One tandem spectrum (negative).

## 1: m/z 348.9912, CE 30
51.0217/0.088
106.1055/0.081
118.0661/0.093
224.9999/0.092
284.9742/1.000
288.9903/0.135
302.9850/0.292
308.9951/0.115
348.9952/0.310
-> Precursor loses CH2O2 to 302.9850, CH2O2 + H2O to 284.9742. Formula: undetermined. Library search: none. Elutes at 1.4 min.

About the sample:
Mass spectrometer: Thermo Q Exactive HF hybrid Orbitrap
Study design: HEK293T cells transfected with GFP or SCCPDH-Myc were treated with DMSO or the CF corrector VX-445 to probe the off-target SCCPDH. Untargeted metabolomics tests whether SCCPDH overexpression alters amino acid metabolism and whether VX-445 gives opposite changes.
Sample: run type: pooled QC; material: HEK cells; chromatography: HILIC; XBridge BEH Amide (100 x 2.1mm,2.5um)
Title: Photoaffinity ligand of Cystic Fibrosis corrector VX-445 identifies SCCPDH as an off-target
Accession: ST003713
